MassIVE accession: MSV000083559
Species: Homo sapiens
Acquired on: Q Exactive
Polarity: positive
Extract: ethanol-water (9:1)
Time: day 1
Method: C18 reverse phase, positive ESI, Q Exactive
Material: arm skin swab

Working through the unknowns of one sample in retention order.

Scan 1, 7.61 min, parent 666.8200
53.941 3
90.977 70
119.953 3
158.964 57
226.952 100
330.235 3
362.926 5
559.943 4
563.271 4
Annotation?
Reads as inorganic or metal-containing ion. Estimated probability 0.80.

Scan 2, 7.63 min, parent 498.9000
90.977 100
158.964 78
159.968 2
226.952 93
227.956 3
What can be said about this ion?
Likely salt cluster ion: C7H3O10F6Na6+. Estimated probability 0.96.

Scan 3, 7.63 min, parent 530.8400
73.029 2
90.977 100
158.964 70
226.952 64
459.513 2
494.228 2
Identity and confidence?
Likely salt cluster ion: C5H9O12Cl2Na7K+. Estimated probability 0.85.

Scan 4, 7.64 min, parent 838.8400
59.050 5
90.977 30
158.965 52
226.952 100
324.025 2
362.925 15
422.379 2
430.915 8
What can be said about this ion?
Likely salt cluster ion: C12O12F18Na7+. A better scan would help confirm this. Estimated probability 0.78.

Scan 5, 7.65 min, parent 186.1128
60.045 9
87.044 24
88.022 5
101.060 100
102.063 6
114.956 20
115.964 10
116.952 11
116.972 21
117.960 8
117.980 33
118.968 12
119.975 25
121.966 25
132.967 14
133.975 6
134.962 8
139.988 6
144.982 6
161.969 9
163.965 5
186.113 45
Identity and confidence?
Ion formula probably C9H16NO3+.

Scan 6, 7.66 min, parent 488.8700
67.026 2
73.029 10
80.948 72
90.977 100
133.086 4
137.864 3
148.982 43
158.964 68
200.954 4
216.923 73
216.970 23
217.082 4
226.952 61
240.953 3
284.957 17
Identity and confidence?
Reads as inorganic or metal-containing ion. Estimated probability 0.80.

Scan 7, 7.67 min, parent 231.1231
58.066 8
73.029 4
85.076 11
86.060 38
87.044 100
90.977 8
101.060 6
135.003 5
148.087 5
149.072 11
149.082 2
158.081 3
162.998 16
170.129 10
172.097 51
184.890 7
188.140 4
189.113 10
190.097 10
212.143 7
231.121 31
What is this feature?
The ion is C12H15N4O+. A better scan would help confirm this.

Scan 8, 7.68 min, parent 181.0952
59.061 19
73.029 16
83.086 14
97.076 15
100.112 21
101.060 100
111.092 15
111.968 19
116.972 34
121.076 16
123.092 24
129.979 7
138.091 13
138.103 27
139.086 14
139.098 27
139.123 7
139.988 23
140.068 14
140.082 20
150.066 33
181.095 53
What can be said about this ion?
Ion formula probably C7H14N2NaO2+. The call may need more than this one scan. Estimated probability 0.67.
Peaks: 59.061 C2H7N2+ | 73.029 C3H5O2+ | 83.086 C6H11+ (loss of CH3N2NaO2) | 97.076 C5H9N2+ (loss of C2H5NaO2) | 100.112 C6H14N+ (loss of CNNaO2) | 101.060 C5H9O2+ (loss of C2H5N2Na) | 111.092 C6H11N2+ (loss of CH3NaO2) | 121.076 C7H9N2+ (loss of H5NaO2) | 139.086 C7H11N2O+ (loss of H3NaO) | 140.068 C5H11NNaO2+ (loss of C2H3N) | 181.095 C7H14N2NaO2+ (precursor)
